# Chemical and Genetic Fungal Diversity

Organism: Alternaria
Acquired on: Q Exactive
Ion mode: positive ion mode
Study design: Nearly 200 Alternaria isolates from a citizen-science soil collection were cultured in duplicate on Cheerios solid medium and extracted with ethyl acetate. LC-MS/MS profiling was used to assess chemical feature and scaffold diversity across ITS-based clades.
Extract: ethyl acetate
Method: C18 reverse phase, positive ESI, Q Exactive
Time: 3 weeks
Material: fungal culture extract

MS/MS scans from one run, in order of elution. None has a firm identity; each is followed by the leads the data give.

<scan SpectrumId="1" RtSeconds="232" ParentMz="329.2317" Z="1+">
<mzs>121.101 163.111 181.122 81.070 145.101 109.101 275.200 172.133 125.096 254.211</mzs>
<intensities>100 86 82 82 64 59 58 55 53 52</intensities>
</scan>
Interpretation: A weak lead: FA 18:2;O3, C18H32O5, [M+H]+. Estimated probability 0.64.
Annotated peaks: 81.070 C6H9+; 109.101 C8H13+; 125.096 C8H13O+; 145.101 C11H13+ loss of C7H20O5; 163.111 C11H15O+ loss of C7H18O4; 181.122 C11H17O2+ loss of C7H16O3; 275.200 C18H27O2+ loss of 3 H2O

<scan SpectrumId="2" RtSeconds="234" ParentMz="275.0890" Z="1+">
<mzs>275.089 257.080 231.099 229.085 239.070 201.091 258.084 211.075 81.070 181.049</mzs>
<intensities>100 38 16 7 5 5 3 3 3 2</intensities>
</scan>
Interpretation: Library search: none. No formula scored well. Neutral losses: CO2 to 231.099. Fragments with one fitting formula: 81.070 C6H9+.

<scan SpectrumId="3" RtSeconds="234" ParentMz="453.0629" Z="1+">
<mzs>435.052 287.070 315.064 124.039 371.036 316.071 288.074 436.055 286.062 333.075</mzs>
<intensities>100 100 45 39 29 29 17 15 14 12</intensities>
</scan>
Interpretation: Ion C23H17O8S+, likely [M+H]+ of C23H16O8S; structure open. This scan alone may not settle the call. Estimated probability 0.72.
Annotated peaks: 286.062 C19H10O3+•; 287.070 C19H11O3+ loss of C4H6O5S; 315.064 C20H11O4+ loss of C3H6O4S; 333.075 C20H13O5+ loss of C3H4O3S; 435.052 C23H15O7S+ loss of H2O

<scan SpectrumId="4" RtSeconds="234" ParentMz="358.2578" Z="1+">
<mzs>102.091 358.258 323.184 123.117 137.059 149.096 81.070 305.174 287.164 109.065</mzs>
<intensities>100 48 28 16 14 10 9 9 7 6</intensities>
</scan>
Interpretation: Tentative composition C19H36NO5+. Estimated probability 0.81.
Annotated peaks: 81.070 C6H9+; 102.091 C5H12NO+; 109.065 C7H9O+; 123.117 C9H15+; 137.059 C8H9O2+; 149.096 C10H13O+; 358.258 C19H36NO5+ precursor

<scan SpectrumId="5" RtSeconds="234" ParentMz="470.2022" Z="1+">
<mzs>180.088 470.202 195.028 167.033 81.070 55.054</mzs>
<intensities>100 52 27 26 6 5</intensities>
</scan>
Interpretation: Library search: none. No formula scored well. Fragments with one fitting formula: 81.070 C6H9+.

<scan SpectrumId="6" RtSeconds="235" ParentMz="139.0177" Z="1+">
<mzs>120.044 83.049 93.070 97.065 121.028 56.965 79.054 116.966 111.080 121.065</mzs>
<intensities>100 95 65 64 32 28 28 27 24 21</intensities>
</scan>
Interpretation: Probably not a sample metabolite as such: calcium adduct ion, CaC4H7N2O+. This scan alone may not settle the call. Estimated probability 0.77.

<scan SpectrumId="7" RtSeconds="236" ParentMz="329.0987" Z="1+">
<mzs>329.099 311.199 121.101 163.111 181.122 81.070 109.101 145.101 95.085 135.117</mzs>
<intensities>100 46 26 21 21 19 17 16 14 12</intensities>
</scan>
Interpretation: Tentative composition C16H18NaO6+. Estimated probability 0.61.
Annotated peaks: 81.070 C6H9+; 95.085 C7H11+; 109.101 C8H13+; 135.117 C10H15+ loss of C6H3NaO6; 145.101 C11H13+ loss of C5H5NaO6; 163.111 C11H15O+ loss of C5H3NaO5; 329.099 C16H18NaO6+ precursor

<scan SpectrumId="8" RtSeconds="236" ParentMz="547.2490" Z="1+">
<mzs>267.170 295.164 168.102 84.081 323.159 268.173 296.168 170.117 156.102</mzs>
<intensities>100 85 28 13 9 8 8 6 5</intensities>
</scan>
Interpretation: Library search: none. Candidate ion formulas, none certain: C25H43N2O7S2+ (score 0.27, explains 97%). Fragments with one fitting formula: 170.117 C9H16NO2+, 84.081 C5H10N+.

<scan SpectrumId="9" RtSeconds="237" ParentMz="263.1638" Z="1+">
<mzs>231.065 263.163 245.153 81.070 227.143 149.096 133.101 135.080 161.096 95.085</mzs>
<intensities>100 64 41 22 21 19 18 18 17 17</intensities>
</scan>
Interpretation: Ion formula C16H23O3+; adduct and structure open. Estimated probability 1.00.
Annotated peaks: 81.070 C6H9+ loss of C10H14O3; 95.085 C7H11+ loss of C9H12O3; 133.101 C10H13+ loss of C6H10O3; 135.080 C9H11O+ loss of C7H12O2; 149.096 C10H13O+ loss of C6H10O2; 161.096 C11H13O+ loss of C5H10O2; 227.143 C16H19O+ loss of 2 H2O; 245.153 C16H21O2+ loss of H2O; 263.163 C16H23O3+ precursor
Candidates for C16H24O4 [M+H-H2O]+, with the chance of each: CC1CCCC=CC2CC(O)CC2C(O)C=CC(=O)O1 (0.30); other (0.70)

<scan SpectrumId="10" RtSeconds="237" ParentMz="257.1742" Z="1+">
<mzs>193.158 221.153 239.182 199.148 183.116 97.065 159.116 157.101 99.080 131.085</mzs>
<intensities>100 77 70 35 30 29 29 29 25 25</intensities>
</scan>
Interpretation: Ion formula C14H25O4+; adduct and structure open. This scan alone may not settle the call. Estimated probability 0.97.
Annotated peaks: 97.065 C6H9O+ loss of C8H16O3; 99.080 C6H11O+ loss of C8H14O3; 131.085 C10H11+ loss of C4H14O4; 157.101 C12H13+ loss of C2H12O4; 159.116 C12H15+ loss of C2H10O4; 193.158 C13H21O+ loss of CH2O2 + H2O; 221.153 C14H21O2+ loss of 2 H2O

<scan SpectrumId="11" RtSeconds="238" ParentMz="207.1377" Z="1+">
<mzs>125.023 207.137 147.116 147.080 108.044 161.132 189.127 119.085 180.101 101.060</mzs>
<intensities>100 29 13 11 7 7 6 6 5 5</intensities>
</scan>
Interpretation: Ion formula C13H19O2+; adduct and structure open. Much of the strong signal is not assigned to this ion.

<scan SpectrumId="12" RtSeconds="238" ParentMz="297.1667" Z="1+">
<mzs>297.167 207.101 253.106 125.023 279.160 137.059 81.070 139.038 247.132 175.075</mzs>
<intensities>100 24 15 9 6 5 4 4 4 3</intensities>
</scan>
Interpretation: Ion formula C14H26NaO5+; adduct and structure open. This ion alone may not settle the call.

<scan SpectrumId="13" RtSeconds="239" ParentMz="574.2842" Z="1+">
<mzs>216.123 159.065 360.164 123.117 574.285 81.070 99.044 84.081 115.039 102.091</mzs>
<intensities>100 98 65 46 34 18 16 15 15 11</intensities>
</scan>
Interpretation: Tentative composition C27H44NO12+. Estimated probability 0.78.
Annotated peaks: 81.070 C6H9+; 84.081 C5H10N+; 99.044 C5H7O2+; 102.091 C5H12NO+; 115.039 C5H7O3+; 123.117 C9H15+; 159.065 C7H11O4+; 216.123 C10H18NO4+; 360.164 C16H26NO8+; 574.285 C27H44NO12+ precursor

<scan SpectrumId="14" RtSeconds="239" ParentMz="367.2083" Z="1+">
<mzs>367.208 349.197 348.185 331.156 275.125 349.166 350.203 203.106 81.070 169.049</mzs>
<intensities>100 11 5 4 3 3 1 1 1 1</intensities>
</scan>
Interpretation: Tentative composition C18H32NaO6+.

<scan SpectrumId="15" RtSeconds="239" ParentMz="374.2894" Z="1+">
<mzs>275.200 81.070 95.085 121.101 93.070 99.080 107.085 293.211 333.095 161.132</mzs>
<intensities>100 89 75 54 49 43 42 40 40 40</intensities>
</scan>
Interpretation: Tentative composition C20H40NO5+. Estimated probability 0.85.
Annotated peaks: 81.070 C6H9+; 93.070 C7H9+; 95.085 C7H11+; 99.080 C6H11O+; 107.085 C8H11+; 161.132 C12H17+; 275.200 C18H27O2+ loss of C2H13NO3; 293.211 C18H29O3+ loss of C2H11NO2

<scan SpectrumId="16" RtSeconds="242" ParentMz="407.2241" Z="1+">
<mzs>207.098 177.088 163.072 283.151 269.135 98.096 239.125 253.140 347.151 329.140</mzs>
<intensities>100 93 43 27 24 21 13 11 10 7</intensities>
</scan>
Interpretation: Ion C15H31N6O7+, likely [M+H]+ of C15H30N6O7; structure open. Estimated probability 0.73.
Annotated peaks: 98.096 C6H12N+; 163.072 C6H7N6+; 177.088 C7H9N6+; 207.098 C8H11N6O+; 253.140 C9H21N2O6+ loss of C6H10N4O
Candidates for C15H30N6O7 [M+H]+, with the chance of each: COCOCN(COC)c1nc(N(CO)COC)nc(N(COC)COC)n1 (0.49); other (0.51)

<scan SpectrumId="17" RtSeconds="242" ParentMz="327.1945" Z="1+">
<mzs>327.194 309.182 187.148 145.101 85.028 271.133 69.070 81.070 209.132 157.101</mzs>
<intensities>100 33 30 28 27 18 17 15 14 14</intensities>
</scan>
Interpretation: Ion formula C21H27O3+; adduct and structure open. Estimated probability 1.00.
Annotated peaks: 69.070 C5H9+; 81.070 C6H9+; 85.028 C4H5O2+; 145.101 C11H13+ loss of C10H14O3; 157.101 C12H13+ loss of C9H14O3; 187.148 C14H19+ loss of C7H8O3; 209.132 C16H17+ loss of C5H10O3; 271.133 C17H19O3+ loss of C4H8; 327.194 C21H27O3+ precursor

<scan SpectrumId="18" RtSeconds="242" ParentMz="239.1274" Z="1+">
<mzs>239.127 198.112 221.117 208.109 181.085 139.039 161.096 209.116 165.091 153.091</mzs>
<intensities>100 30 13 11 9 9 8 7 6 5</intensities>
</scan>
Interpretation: Ion C13H19O4+, likely [M+H]+ of C13H18O4; structure open. This scan alone may not settle the call. Estimated probability 0.88.
Annotated peaks: 139.039 C7H7O3+ loss of C6H12O; 153.091 C9H13O2+ loss of C4H6O2; 161.096 C11H13O+ loss of C2H6O3; 165.091 C10H13O2+ loss of C3H6O2; 181.085 C10H13O3+ loss of C3H6O; 208.109 C12H16O3+•; 209.116 C12H17O3+ loss of CH2O; 221.117 C13H17O3+ loss of H2O; 239.127 C13H19O4+ precursor

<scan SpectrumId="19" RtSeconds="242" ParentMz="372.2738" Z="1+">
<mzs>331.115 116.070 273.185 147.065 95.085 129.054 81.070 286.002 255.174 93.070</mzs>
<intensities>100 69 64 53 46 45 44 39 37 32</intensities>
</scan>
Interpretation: Tentative composition C20H38NO5+. This scan alone may not settle the call. Estimated probability 0.73.
Annotated peaks: 81.070 C6H9+; 93.070 C7H9+; 95.085 C7H11+; 116.070 C5H10NO2+; 129.054 C6H9O3+; 147.065 C6H11O4+; 255.174 C18H23O+ loss of C2H15NO4; 273.185 C18H25O2+ loss of C2H13NO3

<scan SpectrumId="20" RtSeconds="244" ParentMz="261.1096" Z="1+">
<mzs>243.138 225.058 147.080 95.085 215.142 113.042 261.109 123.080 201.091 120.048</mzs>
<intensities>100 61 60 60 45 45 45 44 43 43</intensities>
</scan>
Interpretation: Tentative composition C13H18NaO4+. This scan alone may not settle the call.

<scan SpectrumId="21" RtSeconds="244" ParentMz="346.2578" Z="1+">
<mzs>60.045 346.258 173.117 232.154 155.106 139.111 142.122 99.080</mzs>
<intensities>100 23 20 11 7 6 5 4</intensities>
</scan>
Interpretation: Tentative composition C18H36NO5+. This ion alone may not settle the call. Estimated probability 0.70.
Annotated peaks: 60.045 C2H6NO+; 99.080 C6H11O+; 139.111 C9H15O+; 142.122 C8H16NO+; 155.106 C9H15O2+ loss of C9H21NO3; 173.117 C9H17O3+ loss of C9H19NO2; 232.154 C11H22NO4+ loss of C7H14O; 346.258 C18H36NO5+ precursor

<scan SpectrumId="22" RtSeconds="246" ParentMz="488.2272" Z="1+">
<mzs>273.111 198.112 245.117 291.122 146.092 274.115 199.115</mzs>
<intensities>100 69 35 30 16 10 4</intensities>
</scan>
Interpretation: Tentative composition C26H34NO8+. Estimated probability 0.51.
Annotated peaks: 198.112 C10H16NO3+; 245.117 C15H17O3+; 273.111 C16H17O4+; 291.122 C16H19O5+ loss of C10H15NO3

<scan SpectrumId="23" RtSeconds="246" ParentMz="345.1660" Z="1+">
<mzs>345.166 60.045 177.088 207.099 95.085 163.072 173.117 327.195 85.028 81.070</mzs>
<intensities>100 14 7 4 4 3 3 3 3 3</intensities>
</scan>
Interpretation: Tentative composition C18H26NaO5+. Estimated probability 0.68.
Annotated peaks: 81.070 C6H9+; 85.028 C4H5O2+; 95.085 C7H11+; 163.072 C8H12NaO2+ loss of C10H14O3; 173.117 C9H17O3+ loss of C9H9NaO2; 177.088 C9H14NaO2+ loss of C9H12O3; 207.099 C10H16NaO3+ loss of C8H10O2; 345.166 C18H26NaO5+ precursor

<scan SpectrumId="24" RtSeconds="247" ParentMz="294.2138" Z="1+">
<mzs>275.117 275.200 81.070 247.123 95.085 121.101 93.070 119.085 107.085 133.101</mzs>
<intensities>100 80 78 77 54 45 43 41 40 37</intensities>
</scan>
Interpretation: Tentative composition C18H29O3+. The selected precursor is its M+1 isotope peak. Estimated probability 0.71.

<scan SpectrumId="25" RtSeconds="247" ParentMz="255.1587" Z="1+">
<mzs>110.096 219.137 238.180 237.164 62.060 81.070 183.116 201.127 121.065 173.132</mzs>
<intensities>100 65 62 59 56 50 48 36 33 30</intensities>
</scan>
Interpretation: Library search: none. No formula scored well. Neutral losses: 2 H2O to 219.137, 3 H2O to 201.127. Fragments with one fitting formula: 121.065 C8H9O+, 110.096 C7H12N+, 81.070 C6H9+, 62.060 C2H8NO+.

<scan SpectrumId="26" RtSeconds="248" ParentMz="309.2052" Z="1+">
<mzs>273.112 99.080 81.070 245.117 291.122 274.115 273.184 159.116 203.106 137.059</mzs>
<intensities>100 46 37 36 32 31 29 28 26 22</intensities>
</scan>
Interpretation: Ion formula C18H29O4+; adduct and structure open. Estimated probability 0.93.
Annotated peaks: 81.070 C6H9+; 99.080 C6H11O+; 137.059 C8H9O2+ loss of C10H20O2; 159.116 C12H15+ loss of C6H14O4; 273.184 C18H25O2+ loss of 2 H2O

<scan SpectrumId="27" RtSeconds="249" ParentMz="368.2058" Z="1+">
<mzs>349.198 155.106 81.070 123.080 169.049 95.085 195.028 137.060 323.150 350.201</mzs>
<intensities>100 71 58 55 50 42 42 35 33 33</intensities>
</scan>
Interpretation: Ion C19H30NO6+, likely [M+NH4]+ of C19H26O6; structure open. This scan alone may not settle the call. Estimated probability 0.77.
Annotated peaks: 81.070 C6H9+; 95.085 C7H11+; 123.080 C8H11O+; 137.060 C8H9O2+; 155.106 C9H15O2+; 169.049 C8H9O4+ loss of C11H21NO2; 195.028 C9H7O5+ loss of C10H23NO

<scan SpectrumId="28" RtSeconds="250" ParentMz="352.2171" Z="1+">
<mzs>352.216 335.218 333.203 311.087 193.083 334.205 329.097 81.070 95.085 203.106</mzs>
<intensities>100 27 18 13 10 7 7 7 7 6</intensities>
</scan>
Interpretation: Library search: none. No formula scored well. Fragments with one fitting formula: 95.085 C7H11+, 81.070 C6H9+.

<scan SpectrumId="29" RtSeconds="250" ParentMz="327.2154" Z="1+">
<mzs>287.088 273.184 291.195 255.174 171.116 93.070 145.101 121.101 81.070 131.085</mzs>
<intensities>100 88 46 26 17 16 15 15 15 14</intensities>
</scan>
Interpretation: Ion formula C18H31O5+; adduct and structure open. This scan alone may not settle the call. Estimated probability 0.96.
Annotated peaks: 81.070 C6H9+; 93.070 C7H9+; 131.085 C10H11+ loss of C8H20O5; 145.101 C11H13+ loss of C7H18O5; 171.116 C13H15+ loss of C5H16O5; 255.174 C18H23O+ loss of H8O4; 273.184 C18H25O2+ loss of 3 H2O; 291.195 C18H27O3+ loss of 2 H2O

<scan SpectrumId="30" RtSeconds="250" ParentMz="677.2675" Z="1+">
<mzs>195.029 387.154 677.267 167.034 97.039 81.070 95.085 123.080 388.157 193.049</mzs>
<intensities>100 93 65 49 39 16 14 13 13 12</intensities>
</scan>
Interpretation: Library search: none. Candidate ion formulas, none certain: C34H42N2NaO11+ (score 0.09, explains 100%). Fragments with one fitting formula: 123.080 C8H11O+, 97.039 C4H5N2O+, 95.085 C7H11+, 81.070 C6H9+.
